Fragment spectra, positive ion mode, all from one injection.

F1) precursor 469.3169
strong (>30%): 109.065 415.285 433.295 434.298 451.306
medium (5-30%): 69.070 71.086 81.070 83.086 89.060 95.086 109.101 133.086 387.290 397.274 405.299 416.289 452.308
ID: Ion formula probably C23H49O7S+. This scan alone may not settle the call. Confidence 0.67. RT = 3.9 min.
Fragment ions: 451.306 C23H47O6S+ (H2O lost); 133.086 C6H13O3+; 109.101 C8H13+; 109.065 C7H9O+; 95.086 C7H11+; 89.060 C4H9O2+; 83.086 C6H11+; 81.070 C6H9+; 71.086 C5H11+; 69.070 C5H9+
Candidates for C23H48O7S [M+H]+, with the chance of each: OCCOCCOCCOCCOCCOCCOCCCCCCCCCCCS: 0.30; CCCCCCCCCCC(S)OCCOCCOCCOCCOCCOCCO: 0.03; not listed: 0.67

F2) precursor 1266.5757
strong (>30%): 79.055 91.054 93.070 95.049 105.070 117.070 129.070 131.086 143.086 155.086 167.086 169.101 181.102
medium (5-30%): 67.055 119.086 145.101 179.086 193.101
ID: Small ions: 169.101 C13H13+, 155.086 C12H11+, 145.101 C11H13+, 143.086 C11H11+, 131.086 C10H11+, 129.070 C10H9+, 119.086 C9H11+, 117.070 C9H9+, 105.070 C8H9+, 93.070 C7H9+, 91.054 C7H7+, 79.055 C6H7+, 67.055 C5H7+. Formula: undetermined. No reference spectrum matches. RT = 4.0 min

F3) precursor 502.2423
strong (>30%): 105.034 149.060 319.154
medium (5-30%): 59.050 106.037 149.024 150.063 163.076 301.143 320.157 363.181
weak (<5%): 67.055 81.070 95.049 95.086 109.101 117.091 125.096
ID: Small ions: 59.050 C3H7O+. Tentative formulas, best first: C27H36NO8+ (score 0.18, explains 93%). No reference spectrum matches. RT = 4.0 min

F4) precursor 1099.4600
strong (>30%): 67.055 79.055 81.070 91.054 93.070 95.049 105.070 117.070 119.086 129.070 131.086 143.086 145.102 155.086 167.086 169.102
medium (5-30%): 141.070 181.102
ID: Small ions: 169.102 C13H13+, 155.086 C12H11+, 145.102 C11H13+, 143.086 C11H11+, 141.070 C11H9+, 131.086 C10H11+, 129.070 C10H9+, 119.086 C9H11+, 117.070 C9H9+, 105.070 C8H9+, 93.070 C7H9+, 91.054 C7H7+, 81.070 C6H9+, 79.055 C6H7+, 67.055 C5H7+. Formula: undetermined. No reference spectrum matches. RT = 3.8 min

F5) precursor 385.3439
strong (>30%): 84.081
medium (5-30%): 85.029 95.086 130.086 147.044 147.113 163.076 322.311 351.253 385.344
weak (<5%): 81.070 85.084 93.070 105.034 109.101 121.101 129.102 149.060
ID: Ion C22H45N2O3+, likely [M+H]+ of C22H44N2O3; structure open. Likely class: Carboxylic acids and derivatives. Confidence 0.91. RT = 4.0 min.
Fragment ions: 385.344 C22H45N2O3+ (precursor); 322.311 C21H40NO+ (CH5NO2 lost); 163.076 C10H11O2+; 147.113 C6H15N2O2+; 130.086 C6H12NO2+; 121.101 C9H13+; 95.086 C7H11+; 85.029 C4H5O2+; 84.081 C5H10N+; 81.070 C6H9+
Candidates for C22H44N2O3 [M+H]+, with the chance of each: 2-amino-6-(hexadecanoylamino)hexanoic acid, CCCCCCCCCCCCCCCC(=O)NCCCCC(N)C(=O)O: 0.18; Lys-C16:0, CCCCCCCCCCCCCCCC(=O)NC(CCCCN)C(=O)O: 0.12; not listed: 0.70

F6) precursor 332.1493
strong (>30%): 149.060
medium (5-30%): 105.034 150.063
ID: Tentatively Diethylene glycol dibenzoate, O=C(OCCOCCOC(=O)c1ccccc1)c1ccccc1 (C18H18O5, [M+NH4]+). Likely class: Benzene and substituted derivatives. Confidence 0.70. RT = 3.8 min.
Fragment ions: 149.060 C9H9O2+; 105.034 C7H5O+
Candidates for C18H18O5 [M+NH4]+, with the chance of each: Diethylene glycol dibenzoate, O=C(OCCOCCOC(=O)c1ccccc1)c1ccccc1: 0.70; not listed: 0.30

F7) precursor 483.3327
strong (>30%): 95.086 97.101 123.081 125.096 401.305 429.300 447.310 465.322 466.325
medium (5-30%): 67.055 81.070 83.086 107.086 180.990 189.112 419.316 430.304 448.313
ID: Composition C27H47O7+; not identified further. This scan alone may not settle the call. Confidence 0.93. RT = 4.0 min.
Fragment ions: 465.322 C27H45O6+ (H2O lost); 447.310 C27H43O5+ (2 H2O lost); 429.300 C27H41O4+ (3 H2O lost); 419.316 C26H43O4+ (CH2O2 + H2O lost); 401.305 C26H41O3+ (CH6O4 lost); 189.112 C9H17O4+; 125.096 C8H13O+; 123.081 C8H11O+; 107.086 C8H11+; 97.101 C7H13+; 95.086 C7H11+; 83.086 C6H11+; 81.070 C6H9+; 67.055 C5H7+

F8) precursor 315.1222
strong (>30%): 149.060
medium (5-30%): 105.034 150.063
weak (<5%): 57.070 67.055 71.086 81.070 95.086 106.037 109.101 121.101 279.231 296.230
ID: [M+H]+ of C18H18O5, probably Diethylene glycol dibenzoate, O=C(OCCOCCOC(=O)c1ccccc1)c1ccccc1. Confidence 0.84. RT = 4.0 min.
Fragment ions: 149.060 C9H9O2+; 105.034 C7H5O+ benzoyl
Candidates for C18H18O5 [M+H]+, with the chance of each: Diethylene glycol dibenzoate, O=C(OCCOCCOC(=O)c1ccccc1)c1ccccc1: 0.84; not listed: 0.16

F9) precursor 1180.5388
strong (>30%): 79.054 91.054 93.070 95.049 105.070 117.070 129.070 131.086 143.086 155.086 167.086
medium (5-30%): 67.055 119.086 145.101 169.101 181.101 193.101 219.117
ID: Small ions: 169.101 C13H13+, 155.086 C12H11+, 145.101 C11H13+, 143.086 C11H11+, 131.086 C10H11+, 129.070 C10H9+, 119.086 C9H11+, 117.070 C9H9+, 105.070 C8H9+, 93.070 C7H9+, 91.054 C7H7+, 79.054 C6H7+, 67.055 C5H7+. Formula: undetermined. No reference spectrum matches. RT = 3.9 min

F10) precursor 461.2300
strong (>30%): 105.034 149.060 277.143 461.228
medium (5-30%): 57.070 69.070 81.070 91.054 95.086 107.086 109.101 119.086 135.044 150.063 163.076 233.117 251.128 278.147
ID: Ion formula probably C20H39NaO8P+. This ion alone may not settle the call. Confidence 0.62. RT = 4.0 min.
Fragment ions: 461.228 C20H39NaO8P+ (precursor); 251.128 C14H19O4+; 233.117 C14H17O3+; 163.076 C10H11O2+; 149.060 C9H9O2+; 135.044 C8H7O2+; 119.086 C9H11+; 109.101 C8H13+; 107.086 C8H11+; 105.034 C7H5O+; 95.086 C7H11+; 91.054 C7H7+; 81.070 C6H9+; 69.070 C5H9+; 57.070 C4H9+

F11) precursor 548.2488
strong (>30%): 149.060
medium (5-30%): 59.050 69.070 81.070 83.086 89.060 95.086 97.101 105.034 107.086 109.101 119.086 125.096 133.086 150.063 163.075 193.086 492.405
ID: Ion formula probably C28H38NO10+. Confidence 0.57. RT = 3.9 min.
Fragment ions: 193.086 C11H13O3+; 163.075 C10H11O2+; 149.060 C9H9O2+; 133.086 C6H13O3+; 125.096 C8H13O+; 119.086 C9H11+; 109.101 C8H13+; 107.086 C8H11+; 105.034 C7H5O+; 97.101 C7H13+; 95.086 C7H11+; 89.060 C4H9O2+; 83.086 C6H11+; 81.070 C6H9+; 69.070 C5H9+; 59.050 C3H7O+
Candidates for C28H34O10 [M+NH4]+, with the chance of each: bis[2-(2-benzoyloxyethoxy)ethyl] hexanedioate, O=C(CCCCC(=O)OCCOCCOC(=O)c1ccccc1)OCCOCCOC(=O)c1ccccc1: 0.30; not listed: 0.70

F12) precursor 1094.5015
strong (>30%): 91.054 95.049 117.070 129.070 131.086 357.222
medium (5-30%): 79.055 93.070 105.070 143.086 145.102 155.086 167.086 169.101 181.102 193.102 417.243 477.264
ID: Small ions: 169.101 C13H13+, 155.086 C12H11+, 145.102 C11H13+, 143.086 C11H11+, 131.086 C10H11+, 129.070 C10H9+, 117.070 C9H9+, 105.070 C8H9+, 93.070 C7H9+, 91.054 C7H7+, 79.055 C6H7+. Formula: undetermined. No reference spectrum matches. RT = 3.8 min

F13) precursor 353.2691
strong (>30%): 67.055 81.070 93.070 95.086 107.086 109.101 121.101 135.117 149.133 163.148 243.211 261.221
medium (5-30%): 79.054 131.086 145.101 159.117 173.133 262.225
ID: A weak lead: MG 18:3, C21H36O4, [M+H]+. Confidence 0.57. RT = 3.9 min.
Fragment ions: 261.221 C18H29O+ (C3H8O3 lost); 243.211 C18H27+; 173.133 C13H17+; 163.148 C12H19+; 159.117 C12H15+; 149.133 C11H17+; 145.101 C11H13+; 135.117 C10H15+; 131.086 C10H11+; 121.101 C9H13+; 109.101 C8H13+; 107.086 C8H11+; 95.086 C7H11+; 93.070 C7H9+; 81.070 C6H9+; 79.054 C6H7+; 67.055 C5H7+

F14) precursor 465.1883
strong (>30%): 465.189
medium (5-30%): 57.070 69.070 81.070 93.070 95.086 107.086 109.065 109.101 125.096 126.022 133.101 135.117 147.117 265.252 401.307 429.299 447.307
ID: Ion C25H30NaO7+, likely [M+Na]+ of C25H30O7; structure open. This ion alone may not settle the call. Confidence 0.88. RT = 4.0 min.
Fragment ions: 465.189 C25H30NaO7+ (precursor); 147.117 C11H15+; 135.117 C10H15+; 133.101 C10H13+; 125.096 C8H13O+; 109.101 C8H13+; 109.065 C7H9O+; 107.086 C8H11+; 95.086 C7H11+; 93.070 C7H9+; 81.070 C6H9+; 69.070 C5H9+; 57.070 C4H9+

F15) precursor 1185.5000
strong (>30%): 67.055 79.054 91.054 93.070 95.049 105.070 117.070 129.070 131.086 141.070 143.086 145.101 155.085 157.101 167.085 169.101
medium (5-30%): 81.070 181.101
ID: Small ions: 169.101 C13H13+, 157.101 C12H13+, 155.085 C12H11+, 145.101 C11H13+, 143.086 C11H11+, 141.070 C11H9+, 131.086 C10H11+, 129.070 C10H9+, 117.070 C9H9+, 105.070 C8H9+, 93.070 C7H9+, 91.054 C7H7+, 81.070 C6H9+, 79.054 C6H7+, 67.055 C5H7+. Formula: undetermined. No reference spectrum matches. RT = 3.9 min

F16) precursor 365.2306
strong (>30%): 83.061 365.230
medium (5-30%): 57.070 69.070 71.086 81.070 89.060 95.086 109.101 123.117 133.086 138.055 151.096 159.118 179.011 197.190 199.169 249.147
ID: Ion formula probably C21H33O5+. This scan alone may not settle the call. Confidence 0.69. RT = 4.0 min.
Fragment ions: 365.230 C21H33O5+ (precursor); 199.169 C12H23O2+; 197.190 C13H25O+; 159.118 C12H15+; 151.096 C6H15O4+; 123.117 C9H15+; 109.101 C8H13+; 95.086 C7H11+; 81.070 C6H9+; 71.086 C5H11+; 69.070 C5H9+; 57.070 C4H9+

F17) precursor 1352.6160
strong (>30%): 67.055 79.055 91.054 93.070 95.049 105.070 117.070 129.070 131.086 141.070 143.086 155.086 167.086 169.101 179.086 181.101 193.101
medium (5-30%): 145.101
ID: Small ions: 169.101 C13H13+, 155.086 C12H11+, 145.101 C11H13+, 143.086 C11H11+, 141.070 C11H9+, 131.086 C10H11+, 129.070 C10H9+, 117.070 C9H9+, 105.070 C8H9+, 93.070 C7H9+, 91.054 C7H7+, 79.055 C6H7+, 67.055 C5H7+. Formula: undetermined. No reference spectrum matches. RT = 4.0 min

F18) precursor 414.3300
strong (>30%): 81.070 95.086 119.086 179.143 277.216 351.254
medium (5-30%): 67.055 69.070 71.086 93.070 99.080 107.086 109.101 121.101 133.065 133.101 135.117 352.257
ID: Small ions: 135.117 C10H15+, 133.101 C10H13+, 121.101 C9H13+, 119.086 C9H11+, 109.101 C8H13+, 107.086 C8H11+, 95.086 C7H11+, 93.070 C7H9+, 81.070 C6H9+, 71.086 C5H11+, 69.070 C5H9+, 67.055 C5H7+. Formula: undetermined. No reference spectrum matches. RT = 4.0 min

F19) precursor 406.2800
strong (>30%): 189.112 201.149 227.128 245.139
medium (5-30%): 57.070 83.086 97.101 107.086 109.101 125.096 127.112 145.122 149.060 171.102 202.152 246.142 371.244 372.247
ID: Ion formula probably C20H40NO7+. RT = 3.8 min.
Fragment ions: 371.244 C20H35O6+ (H2O + NH3 lost); 245.139 C12H21O5+; 201.149 C11H21O3+; 189.112 C9H17O4+; 171.102 C9H15O3+; 149.060 C9H9O2+; 145.122 C8H17O2+; 127.112 C8H15O+; 125.096 C8H13O+; 109.101 C8H13+; 107.086 C8H11+; 97.101 C7H13+; 83.086 C6H11+; 57.070 C4H9+

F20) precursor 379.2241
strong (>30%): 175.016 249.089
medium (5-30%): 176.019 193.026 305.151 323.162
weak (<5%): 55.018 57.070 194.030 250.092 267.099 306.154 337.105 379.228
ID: Tentative formulas, best first: C18H36O6P+ (score 0.60, explains 82%); C23H32NaO3+ (score 0.10, explains 79%). Top candidate: [M+H]+ of C18H35O6P. Under C18H36O6P+: assigned ions: 323.162 C14H28O6P+, 305.151 C14H26O5P+, 249.089 C10H18O5P+, 193.026 C6H10O5P+, 175.016 C6H8O4P+. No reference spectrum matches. RT = 4.0 min

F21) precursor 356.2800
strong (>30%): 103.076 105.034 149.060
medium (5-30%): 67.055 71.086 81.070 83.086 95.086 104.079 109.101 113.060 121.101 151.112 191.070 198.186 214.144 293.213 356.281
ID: Ion C20H38NO4+, likely [M+NH4]+ of C20H34O4; structure open. Confidence 0.86. RT = 3.8 min.
Fragment ions: 356.281 C20H38NO4+ (precursor); 293.213 C18H29O3+ (C2H9NO lost); 214.144 C11H20NO3+; 198.186 C12H24NO+; 151.112 C10H15O+; 149.060 C9H9O2+; 121.101 C9H13+; 113.060 C6H9O2+; 109.101 C8H13+; 105.034 C7H5O+; 103.076 C5H11O2+; 95.086 C7H11+; 83.086 C6H11+; 81.070 C6H9+; 71.086 C5H11+; 67.055 C5H7+

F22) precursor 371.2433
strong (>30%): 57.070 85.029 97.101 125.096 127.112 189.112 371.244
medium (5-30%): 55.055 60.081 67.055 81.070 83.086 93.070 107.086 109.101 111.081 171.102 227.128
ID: Ion formula probably C20H35O6+. Confidence 0.88. RT = 3.9 min.
Fragment ions: 371.244 C20H35O6+ (precursor); 227.128 C12H19O4+; 189.112 C9H17O4+; 171.102 C9H15O3+; 127.112 C8H15O+; 125.096 C8H13O+; 111.081 C7H11O+; 109.101 C8H13+; 107.086 C8H11+; 97.101 C7H13+; 93.070 C7H9+; 85.029 C4H5O2+; 83.086 C6H11+; 81.070 C6H9+; 67.055 C5H7+; 57.070 C4H9+; 55.055 C4H7+

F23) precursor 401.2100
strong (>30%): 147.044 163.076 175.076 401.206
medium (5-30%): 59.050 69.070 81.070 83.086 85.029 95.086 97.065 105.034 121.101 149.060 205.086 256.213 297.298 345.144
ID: Small ions: 121.101 C9H13+, 95.086 C7H11+, 85.029 C4H5O2+, 83.086 C6H11+, 81.070 C6H9+, 69.070 C5H9+, 59.050 C3H7O+. Tentative formulas, best first: C27H29O3+ (score 0.20, explains 87%). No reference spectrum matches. RT = 4.0 min

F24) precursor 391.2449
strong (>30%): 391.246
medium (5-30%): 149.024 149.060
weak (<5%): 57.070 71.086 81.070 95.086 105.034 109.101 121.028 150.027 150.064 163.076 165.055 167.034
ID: Ion C21H36NaO5+, likely [M+Na]+ of C21H36O5; structure open. This scan alone may not settle the call. Confidence 0.87. RT = 4.0 min.
Fragment ions: 391.246 C21H36NaO5+ (precursor); 167.034 C8H7O4+; 165.055 C9H9O3+; 149.060 C9H9O2+; 149.024 C8H5O3+; 105.034 C7H5O+; 95.086 C7H11+; 71.086 C5H11+; 57.070 C4H9+

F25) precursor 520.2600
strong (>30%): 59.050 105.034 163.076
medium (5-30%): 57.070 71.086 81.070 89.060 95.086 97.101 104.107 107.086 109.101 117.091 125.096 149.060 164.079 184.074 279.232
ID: Small ions: 109.101 C8H13+, 107.086 C8H11+, 104.107 C5H14NO+, 97.101 C7H13+, 95.086 C7H11+, 89.060 C4H9O2+, 81.070 C6H9+, 71.086 C5H11+, 59.050 C3H7O+, 57.070 C4H9+. Tentative formulas, best first: C20H42NO14+ (score 0.12, explains 96%). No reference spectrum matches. RT = 4.0 min

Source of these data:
Species: Homo sapiens
Mass spectrometer: Q Exactive
Sample: time: day 6; extract: ethanol-water (9:1); method: C18 reverse phase, positive ESI, Q Exactive; material: feces
Tags: SEED, untargeted metabolomics, fecal
Accession: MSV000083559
